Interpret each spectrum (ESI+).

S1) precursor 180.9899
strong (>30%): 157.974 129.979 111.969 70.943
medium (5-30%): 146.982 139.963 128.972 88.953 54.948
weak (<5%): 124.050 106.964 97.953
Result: Reads as inorganic or metal-containing ion. Confidence 0.80. Retention 16.7 min.

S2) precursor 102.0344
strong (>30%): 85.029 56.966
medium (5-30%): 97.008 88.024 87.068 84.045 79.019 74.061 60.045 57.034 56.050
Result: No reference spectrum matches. No formula scored well. Retention 16.8 min.

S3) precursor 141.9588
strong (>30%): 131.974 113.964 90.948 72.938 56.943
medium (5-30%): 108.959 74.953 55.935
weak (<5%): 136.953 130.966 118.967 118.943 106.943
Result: Reads as inorganic or metal-containing ion. Confidence 0.80. Retention 16.7 min.

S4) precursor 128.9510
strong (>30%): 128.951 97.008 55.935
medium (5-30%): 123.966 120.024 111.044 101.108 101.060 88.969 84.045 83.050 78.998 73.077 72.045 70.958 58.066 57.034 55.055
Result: Reads as inorganic or metal-containing ion. A better scan would help confirm this. Confidence 0.78. Retention 16.8 min.

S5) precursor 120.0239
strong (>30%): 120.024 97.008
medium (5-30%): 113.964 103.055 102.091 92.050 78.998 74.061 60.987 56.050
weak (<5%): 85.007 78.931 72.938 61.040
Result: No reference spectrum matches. No formula scored well. Retention 16.8 min.

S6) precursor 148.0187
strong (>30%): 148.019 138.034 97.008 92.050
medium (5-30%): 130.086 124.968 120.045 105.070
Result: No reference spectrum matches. No formula scored well. Retention 16.8 min.

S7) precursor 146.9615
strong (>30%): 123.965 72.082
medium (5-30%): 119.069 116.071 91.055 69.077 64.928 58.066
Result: Reads as inorganic or metal-containing ion. A better scan would help confirm this. Confidence 0.78. Retention 16.8 min.

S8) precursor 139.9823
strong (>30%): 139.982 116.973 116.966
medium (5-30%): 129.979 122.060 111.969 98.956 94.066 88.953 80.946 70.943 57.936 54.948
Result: Reads as inorganic or metal-containing ion. Confidence 0.80. Retention 16.7 min.

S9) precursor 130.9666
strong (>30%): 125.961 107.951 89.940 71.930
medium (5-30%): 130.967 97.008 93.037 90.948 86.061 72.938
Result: Reads as inorganic or metal-containing ion. Confidence 0.80. Retention 16.7 min.

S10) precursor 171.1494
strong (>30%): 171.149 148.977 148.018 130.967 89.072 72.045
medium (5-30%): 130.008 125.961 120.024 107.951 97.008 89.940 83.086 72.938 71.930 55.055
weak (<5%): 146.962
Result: Ion formula probably C9H19N2O+. Some main peaks are unassigned, so the spectrum may be mixed. Retention 16.8 min.

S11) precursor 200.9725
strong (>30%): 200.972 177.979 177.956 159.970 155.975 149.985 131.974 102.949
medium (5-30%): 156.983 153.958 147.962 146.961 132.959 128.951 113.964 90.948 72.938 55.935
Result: Reads as inorganic or metal-containing ion. Confidence 0.80. Retention 16.7 min.

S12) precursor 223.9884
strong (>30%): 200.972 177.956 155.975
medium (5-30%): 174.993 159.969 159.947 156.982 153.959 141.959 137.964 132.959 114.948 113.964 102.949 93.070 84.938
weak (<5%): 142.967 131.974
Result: Reads as inorganic or metal-containing ion. Confidence 0.80. Retention 16.7 min.

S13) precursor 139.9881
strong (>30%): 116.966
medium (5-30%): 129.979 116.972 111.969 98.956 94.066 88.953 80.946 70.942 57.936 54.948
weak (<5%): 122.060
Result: Reads as inorganic or metal-containing ion. Confidence 0.80. Retention 16.8 min.

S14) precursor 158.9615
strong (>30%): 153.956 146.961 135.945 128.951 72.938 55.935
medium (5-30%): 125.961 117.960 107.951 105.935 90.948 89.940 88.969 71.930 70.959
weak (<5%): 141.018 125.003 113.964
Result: Reads as inorganic or metal-containing ion. Confidence 0.80. Retention 16.7 min.

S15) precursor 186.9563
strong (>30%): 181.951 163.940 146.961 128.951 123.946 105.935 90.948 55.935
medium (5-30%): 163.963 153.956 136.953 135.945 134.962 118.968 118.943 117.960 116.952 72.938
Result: Reads as inorganic or metal-containing ion. Confidence 0.80. Retention 16.7 min.

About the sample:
Sample origin: Homo sapiens
Study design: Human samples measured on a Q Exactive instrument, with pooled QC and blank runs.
Method: Q Exactive
Title: data grenoble-08-06-2020-blabla
